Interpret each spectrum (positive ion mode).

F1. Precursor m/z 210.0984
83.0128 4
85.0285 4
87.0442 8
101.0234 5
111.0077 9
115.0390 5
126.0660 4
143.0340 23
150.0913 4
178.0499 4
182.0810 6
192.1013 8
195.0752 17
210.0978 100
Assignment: Likely formula C8H11N5O2 ([M+H]+, ion C8H12N5O2+). RT 90 s.

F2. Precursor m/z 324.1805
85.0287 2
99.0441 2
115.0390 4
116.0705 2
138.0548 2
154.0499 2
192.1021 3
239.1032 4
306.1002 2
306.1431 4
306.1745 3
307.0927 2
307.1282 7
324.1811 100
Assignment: Ion formula probably C17H26NO5+. This scan alone may not settle the call. Estimated probability 0.83. RT 91 s.
Peaks: 324.1811: C17H26NO5+ precursor | 192.1021: C11H14NO2+ | 154.0499: C7H8NO3+ | 138.0548: C7H8NO2+ | 116.0705: C5H10NO2+ | 115.0390: C5H7O3+ | 99.0441: C5H7O2+ | 85.0287: C4H5O2+

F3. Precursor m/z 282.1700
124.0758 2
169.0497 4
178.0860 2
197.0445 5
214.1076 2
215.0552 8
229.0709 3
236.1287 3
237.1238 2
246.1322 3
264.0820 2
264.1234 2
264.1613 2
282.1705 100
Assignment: Likely formula C15H23NO4 ([M+H]+, ion C15H24NO4+). RT 91 s.

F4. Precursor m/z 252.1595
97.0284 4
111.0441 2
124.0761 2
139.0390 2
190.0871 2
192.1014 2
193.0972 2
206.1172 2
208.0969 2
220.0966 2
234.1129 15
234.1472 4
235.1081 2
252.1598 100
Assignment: Ion formula probably C14H22NO3+. This scan alone may not settle the call. RT 92 s.

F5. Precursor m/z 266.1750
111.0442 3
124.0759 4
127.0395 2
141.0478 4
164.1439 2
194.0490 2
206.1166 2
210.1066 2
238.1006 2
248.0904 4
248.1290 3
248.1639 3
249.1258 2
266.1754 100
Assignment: Likely formula C15H23NO3 ([M+H]+, ion C15H24NO3+). RT 103 s.

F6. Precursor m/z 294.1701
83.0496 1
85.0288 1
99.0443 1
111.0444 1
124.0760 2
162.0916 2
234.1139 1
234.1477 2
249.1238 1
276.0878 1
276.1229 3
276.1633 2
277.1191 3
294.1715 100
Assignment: Composition C16H24NO4+; not identified further. Estimated probability 0.93. RT 108 s.
Peaks: 294.1715: C16H24NO4+ precursor | 162.0916: C10H12NO+ | 124.0760: C7H10NO+ | 111.0444: C6H7O2+ | 99.0443: C5H7O2+ | 85.0288: C4H5O2+ | 83.0496: C5H7O+

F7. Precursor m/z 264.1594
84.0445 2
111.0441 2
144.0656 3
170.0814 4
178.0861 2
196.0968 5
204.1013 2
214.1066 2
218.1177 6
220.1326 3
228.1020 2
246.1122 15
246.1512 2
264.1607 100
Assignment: Composition C15H22NO3+; not identified further. Estimated probability 0.91. RT 110 s.
Peaks: 264.1607: C15H22NO3+ precursor | 220.1326: C13H18NO2+ (loss of C2H4O) | 218.1177: C13H16NO2+ (loss of C2H6O) | 204.1013: C12H14NO2+ (loss of C3H8O) | 196.0968: C10H14NO3+ (loss of C5H8) | 178.0861: C10H12NO2+ (loss of C5H10O) | 170.0814: C8H12NO3+ (loss of C7H10) | 144.0656: C6H10NO3+ | 111.0441: C6H7O2+ | 84.0445: C4H6NO+

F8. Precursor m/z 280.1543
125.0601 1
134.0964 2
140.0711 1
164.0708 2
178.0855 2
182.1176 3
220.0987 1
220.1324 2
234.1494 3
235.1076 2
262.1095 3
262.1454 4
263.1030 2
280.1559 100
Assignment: Composition C15H22NO4+; not identified further. Estimated probability 0.97. RT 112 s.
Peaks: 280.1559: C15H22NO4+ precursor | 234.1494: C14H20NO2+ (loss of CH2O2) | 182.1176: C10H16NO2+ (loss of C5H6O2) | 178.0855: C10H12NO2+ | 164.0708: C9H10NO2+ | 140.0711: C7H10NO2+ | 134.0964: C9H12N+ | 125.0601: C7H9O2+

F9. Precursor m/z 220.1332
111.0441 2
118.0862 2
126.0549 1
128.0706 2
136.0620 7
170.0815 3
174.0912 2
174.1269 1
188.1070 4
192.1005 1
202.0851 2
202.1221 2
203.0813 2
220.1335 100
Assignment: Ion formula probably C13H18NO2+. Estimated probability 0.79. RT 112 s.
Peaks: 220.1335: C13H18NO2+ precursor | 202.1221: C13H16NO+ (loss of H2O) | 188.1070: C12H14NO+ (loss of CH4O) | 174.1269: C12H16N+ (loss of CH2O2) | 174.0912: C11H12NO+ (loss of C2H6O) | 128.0706: C6H10NO2+ (loss of C7H8) | 126.0549: C6H8NO2+ (loss of C7H10) | 118.0862: C5H12NO2+ | 111.0441: C6H7O2+

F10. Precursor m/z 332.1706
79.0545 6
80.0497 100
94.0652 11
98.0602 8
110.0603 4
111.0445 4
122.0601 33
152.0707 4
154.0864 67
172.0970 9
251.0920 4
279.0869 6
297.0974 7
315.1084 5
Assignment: Ion formula probably C15H26NO7+. Estimated probability 0.55. RT 112 s.
Peaks: 172.0970: C8H14NO3+ | 154.0864: C8H12NO2+ | 122.0601: C7H8NO+ | 111.0445: C6H7O2+ | 110.0603: C6H8NO+ | 98.0602: C5H8NO+ | 94.0652: C6H8N+ | 80.0497: C5H6N+ | 79.0545: C6H7+

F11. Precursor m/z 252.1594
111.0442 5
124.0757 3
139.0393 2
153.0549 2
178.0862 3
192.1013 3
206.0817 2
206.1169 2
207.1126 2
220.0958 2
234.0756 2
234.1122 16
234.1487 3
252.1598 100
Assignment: Ion formula probably C14H22NO3+. Estimated probability 0.59. RT 116 s.
Peaks: 252.1598: C14H22NO3+ precursor | 234.1487: C14H20NO2+ (loss of H2O) | 206.1169: C12H16NO2+ (loss of C2H6O) | 192.1013: C11H14NO2+ (loss of C3H8O) | 178.0862: C10H12NO2+ (loss of C4H10O) | 153.0549: C8H9O3+ (loss of C6H13N) | 139.0393: C7H7O3+ | 124.0757: C7H10NO+ | 111.0442: C6H7O2+

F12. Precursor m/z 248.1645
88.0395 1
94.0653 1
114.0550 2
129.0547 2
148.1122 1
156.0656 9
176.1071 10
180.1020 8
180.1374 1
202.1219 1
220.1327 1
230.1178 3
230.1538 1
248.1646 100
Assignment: Ion formula probably C15H22NO2+. Estimated probability 0.89. RT 117 s.
Peaks: 248.1646: C15H22NO2+ precursor | 230.1538: C15H20NO+ (loss of H2O) | 220.1327: C13H18NO2+ (loss of C2H4) | 202.1219: C13H16NO+ (loss of C2H6O) | 180.1374: C11H18NO+ (loss of C4H4O) | 180.1020: C10H14NO2+ (loss of C5H8) | 176.1071: C11H14NO+ (loss of C4H8O) | 148.1122: C10H14N+ | 114.0550: C5H8NO2+ | 94.0653: C6H8N+ | 88.0395: C3H6NO2+

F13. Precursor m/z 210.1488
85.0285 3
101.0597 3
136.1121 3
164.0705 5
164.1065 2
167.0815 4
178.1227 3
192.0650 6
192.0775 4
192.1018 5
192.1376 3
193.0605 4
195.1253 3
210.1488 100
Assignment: Ion formula probably C12H20NO2+. Estimated probability 0.52. RT 118 s.
Peaks: 210.1488: C12H20NO2+ precursor | 195.1253: C11H17NO2+• | 192.1376: C12H18NO+ (loss of H2O) | 178.1227: C11H16NO+ (loss of CH4O) | 164.1065: C10H14NO+ (loss of C2H6O) | 136.1121: C9H14N+ (loss of C3H6O2) | 101.0597: C5H9O2+ | 85.0285: C4H5O2+

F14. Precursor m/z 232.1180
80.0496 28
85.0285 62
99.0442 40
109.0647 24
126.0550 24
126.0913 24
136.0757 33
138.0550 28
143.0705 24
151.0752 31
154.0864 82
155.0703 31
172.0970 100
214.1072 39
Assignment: Likely formula C10H17NO5 ([M+H]+, ion C10H18NO5+). Estimated probability 0.86. RT 119 s.
Peaks: 214.1072: C10H16NO4+ (loss of H2O) | 172.0970: C8H14NO3+ (loss of C2H4O2) | 155.0703: C8H11O3+ (loss of C2H7NO2) | 154.0864: C8H12NO2+ (loss of C2H6O3) | 151.0752: C9H11O2+ (loss of CH7NO3) | 143.0705: C7H11O3+ (loss of C3H7NO2) | 138.0550: C7H8NO2+ (loss of C3H10O3) | 136.0757: C8H10NO+ (loss of C2H8O4) | 126.0913: C7H12NO+ | 126.0550: C6H8NO2+ | 109.0647: C7H9O+ | 99.0442: C5H7O2+ | 85.0285: C4H5O2+ | 80.0496: C5H6N+

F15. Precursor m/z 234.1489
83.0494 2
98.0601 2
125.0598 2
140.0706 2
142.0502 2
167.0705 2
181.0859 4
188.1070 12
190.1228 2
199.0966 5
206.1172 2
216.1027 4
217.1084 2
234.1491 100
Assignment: Ion formula probably C14H20NO2+. Estimated probability 0.75. RT 126 s.
Peaks: 234.1491: C14H20NO2+ precursor | 206.1172: C12H16NO2+ (loss of C2H4) | 190.1228: C12H16NO+ (loss of C2H4O) | 188.1070: C12H14NO+ (loss of C2H6O) | 140.0706: C7H10NO2+ (loss of C7H10) | 125.0598: C7H9O2+ | 98.0601: C5H8NO+ | 83.0494: C5H7O+

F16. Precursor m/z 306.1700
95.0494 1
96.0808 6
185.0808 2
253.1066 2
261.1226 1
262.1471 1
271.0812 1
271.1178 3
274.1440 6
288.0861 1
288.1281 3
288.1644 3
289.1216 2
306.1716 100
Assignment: Likely formula C17H23NO4 ([M+H]+, ion C17H24NO4+). Estimated probability 0.87. RT 127 s.
Structure candidates for C17H23NO4 [M+H]+, most likely first: COC1CC=C2CCN3CCCC4(O)COC(=O)C=C4C23C1, p=18% | none of these, p=82%
Peaks: 306.1716: C17H24NO4+ precursor | 274.1440: C16H20NO3+ (loss of CH4O) | 185.0808: C9H13O4+ | 96.0808: C6H10N+ | 95.0494: C6H7O+

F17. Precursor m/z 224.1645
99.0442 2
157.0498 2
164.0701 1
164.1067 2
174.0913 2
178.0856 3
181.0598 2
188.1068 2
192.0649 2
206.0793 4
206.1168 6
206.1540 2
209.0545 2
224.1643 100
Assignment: Ion formula probably C13H22NO2+. Possibly formed in the source. RT 128 s.

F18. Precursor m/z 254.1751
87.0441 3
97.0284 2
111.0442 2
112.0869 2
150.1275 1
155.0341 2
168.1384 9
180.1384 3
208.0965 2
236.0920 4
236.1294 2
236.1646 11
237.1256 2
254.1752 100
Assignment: Ion formula probably C14H24NO3+. Estimated probability 0.89. RT 131 s.
Peaks: 254.1752: C14H24NO3+ precursor | 236.1646: C14H22NO2+ (loss of H2O) | 180.1384: C11H18NO+ (loss of C3H6O2) | 168.1384: C10H18NO+ (loss of C4H6O2) | 150.1275: C10H16N+ | 111.0442: C6H7O2+ | 97.0284: C5H5O2+ | 87.0441: C4H7O2+

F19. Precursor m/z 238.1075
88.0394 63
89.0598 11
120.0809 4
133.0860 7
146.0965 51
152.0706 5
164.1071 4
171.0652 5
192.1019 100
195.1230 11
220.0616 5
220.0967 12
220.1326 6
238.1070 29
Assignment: Tentatively 1-carboxyethylphenylalanine, CC(NC(Cc1ccccc1)C(=O)O)C(=O)O or a related isomer (C12H15NO4, [M+H]+). Likely class: Carboxylic acids and derivatives. Estimated probability 0.55. RT 133 s.
Structure candidates for C12H15NO4 [M+H]+, most likely first: 1-carboxyethylphenylalanine, CC(NC(Cc1ccccc1)C(=O)O)C(=O)O, p=10% | none of these, p=90%
Peaks: 238.1070: C12H16NO4+ precursor | 220.0967: C12H14NO3+ (loss of H2O) | 192.1019: C11H14NO2+ (loss of CH2O2) | 171.0652: C8H11O4+ (loss of C4H5N) | 152.0706: C8H10NO2+ (loss of C4H6O2) | 146.0965: C10H12N+ (loss of C2H4O4) | 133.0860: C6H13O3+ | 120.0809: C8H10N+ | 89.0598: C4H9O2+ | 88.0394: C3H6NO2+

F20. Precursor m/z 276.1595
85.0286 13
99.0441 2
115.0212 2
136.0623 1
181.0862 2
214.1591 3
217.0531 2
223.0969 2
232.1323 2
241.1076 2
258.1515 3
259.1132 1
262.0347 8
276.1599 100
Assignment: Composition C16H22NO3+; not identified further. RT 133 s.

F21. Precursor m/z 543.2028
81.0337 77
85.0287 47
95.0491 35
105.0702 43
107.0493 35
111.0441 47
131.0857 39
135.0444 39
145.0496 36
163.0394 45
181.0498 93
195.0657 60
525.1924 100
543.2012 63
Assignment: Formula candidates: C32H31O8+ (score 0.78, explains 92%); C33H27N4O4+ (score 0.19, explains 96%). Under C32H31O8+: fragment formulas: 525.1924 C32H29O7+, 195.0657 C10H11O4+, 181.0498 C9H9O4+, 163.0394 C9H7O3+, 145.0496 C6H9O4+, 135.0444 C8H7O2+, 131.0857 C10H11+, 111.0441 C6H7O2+, 107.0493 C7H7O+, 105.0702 C8H9+, 95.0491 C6H7O+, 85.0287 C4H5O2+, 81.0337 C5H5O+. Losses from the precursor: H2O to 525.1924. RT 134 s.

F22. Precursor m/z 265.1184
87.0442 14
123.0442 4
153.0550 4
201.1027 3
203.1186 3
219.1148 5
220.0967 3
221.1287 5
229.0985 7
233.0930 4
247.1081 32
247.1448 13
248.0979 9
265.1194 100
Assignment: Ion formula probably C13H17N2O4+. Estimated probability 0.75. RT 137 s.
Peaks: 265.1194: C13H17N2O4+ precursor | 247.1081: C13H15N2O3+ (loss of H2O) | 233.0930: C12H13N2O3+ (loss of CH4O) | 221.1287: C12H17N2O2+ (loss of CO2) | 220.0967: C12H14NO3+ (loss of CH3NO) | 203.1186: C12H15N2O+ (loss of CH2O3) | 201.1027: C12H13N2O+ (loss of CH2O2 + H2O) | 153.0550: C8H9O3+ | 123.0442: C7H7O2+ | 87.0442: C4H7O2+

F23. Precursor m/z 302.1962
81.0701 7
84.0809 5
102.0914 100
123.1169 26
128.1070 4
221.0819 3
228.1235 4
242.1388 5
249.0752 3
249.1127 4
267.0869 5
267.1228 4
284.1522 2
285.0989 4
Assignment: Formula candidates: C15H28NO5+ (score 0.88, explains 67%). If right, neutral C15H27NO5, [M+H]+. Under C15H28NO5+: main product ions: 242.1388 C12H20NO4+, 128.1070 C7H14NO+, 123.1169 C9H15+, 102.0914 C5H12NO+, 84.0809 C5H10N+, 81.0701 C6H9+. RT 141 s.

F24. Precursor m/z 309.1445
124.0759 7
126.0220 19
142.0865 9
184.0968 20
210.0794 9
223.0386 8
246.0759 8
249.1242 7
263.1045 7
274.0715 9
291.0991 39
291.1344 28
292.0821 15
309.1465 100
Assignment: Composition C15H21N2O5+; not identified further. Estimated probability 0.98. RT 142 s.
Peaks: 309.1465: C15H21N2O5+ precursor | 291.1344: C15H19N2O4+ (loss of H2O) | 249.1242: C13H17N2O3+ (loss of C2H4O2) | 246.0759: C13H12NO4+ (loss of C2H9NO) | 210.0794: C13H10N2O+• | 184.0968: C9H14NO3+ | 142.0865: C7H12NO2+ | 124.0759: C7H10NO+

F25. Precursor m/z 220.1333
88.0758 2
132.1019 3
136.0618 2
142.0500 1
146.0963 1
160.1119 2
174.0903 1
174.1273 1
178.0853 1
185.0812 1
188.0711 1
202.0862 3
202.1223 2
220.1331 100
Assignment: Ion formula probably C13H18NO2+. Estimated probability 0.79. RT 143 s.
Peaks: 220.1331: C13H18NO2+ precursor | 202.1223: C13H16NO+ (loss of H2O) | 174.1273: C12H16N+ (loss of CH2O2) | 160.1119: C11H14N+ (loss of C2H4O2) | 146.0963: C10H12N+ (loss of C3H6O2) | 132.1019: C6H14NO2+ (loss of C7H4) | 88.0758: C4H10NO+

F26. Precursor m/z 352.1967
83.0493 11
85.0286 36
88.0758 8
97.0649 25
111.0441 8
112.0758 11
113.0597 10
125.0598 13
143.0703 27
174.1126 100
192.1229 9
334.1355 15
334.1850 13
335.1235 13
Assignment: Likely formula C15H29NO8 ([M+H]+, ion C15H30NO8+). Estimated probability 0.89. RT 144 s.
Peaks: 192.1229: C8H18NO4+ | 174.1126: C8H16NO3+ | 143.0703: C7H11O3+ | 125.0598: C7H9O2+ | 113.0597: C6H9O2+ | 112.0758: C6H10NO+ | 111.0441: C6H7O2+ | 97.0649: C6H9O+ | 88.0758: C4H10NO+ | 85.0286: C4H5O2+ | 83.0493: C5H7O+

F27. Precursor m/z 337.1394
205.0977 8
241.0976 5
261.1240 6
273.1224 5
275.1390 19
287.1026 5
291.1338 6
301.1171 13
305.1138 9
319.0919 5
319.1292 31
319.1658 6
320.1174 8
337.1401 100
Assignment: Likely formula C16H20N2O6 ([M+H]+, ion C16H21N2O6+). Estimated probability 0.76. RT 145 s.
Peaks: 337.1401: C16H21N2O6+ precursor | 319.1292: C16H19N2O5+ (loss of H2O) | 305.1138: C15H17N2O5+ (loss of CH4O) | 291.1338: C15H19N2O4+ (loss of CH2O2) | 287.1026: C15H15N2O4+ (loss of CH6O2) | 275.1390: C15H19N2O3+ (loss of CH2O3) | 261.1240: C14H17N2O3+ (loss of C2H4O3) | 241.0976: C14H13N2O2+ (loss of C2H8O4) | 205.0977: C11H13N2O2+

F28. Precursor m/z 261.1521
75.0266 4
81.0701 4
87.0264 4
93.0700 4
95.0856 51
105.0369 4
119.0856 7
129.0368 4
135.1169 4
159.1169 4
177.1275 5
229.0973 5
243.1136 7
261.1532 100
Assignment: Formula candidates: C13H25O3S+ (score 0.65, explains 86%). Under C13H25O3S+: main product ions: 177.1275 C12H17O+, 159.1169 C12H15+, 135.1169 C10H15+, 129.0368 C6H9OS+, 119.0856 C9H11+, 105.0369 C4H9OS+, 95.0856 C7H11+, 93.0700 C7H9+, 87.0264 C4H7S+, 81.0701 C6H9+, 75.0266 C3H7S+. RT 146 s.

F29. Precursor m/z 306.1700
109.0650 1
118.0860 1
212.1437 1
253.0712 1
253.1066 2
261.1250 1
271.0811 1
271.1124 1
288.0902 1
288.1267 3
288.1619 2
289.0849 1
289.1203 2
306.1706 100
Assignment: Ion formula probably C17H24NO4+. Estimated probability 0.54. RT 149 s.
Peaks: 306.1706: C17H24NO4+ precursor | 212.1437: C15H18N+ (loss of C2H6O4) | 118.0860: C5H12NO2+ | 109.0650: C7H9O+

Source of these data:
Acquired on: Q Exactive
Study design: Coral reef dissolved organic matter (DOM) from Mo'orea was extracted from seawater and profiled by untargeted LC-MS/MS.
Run type: standard
Method: Q Exactive LC-MS/MS, PPL extract
Dataset: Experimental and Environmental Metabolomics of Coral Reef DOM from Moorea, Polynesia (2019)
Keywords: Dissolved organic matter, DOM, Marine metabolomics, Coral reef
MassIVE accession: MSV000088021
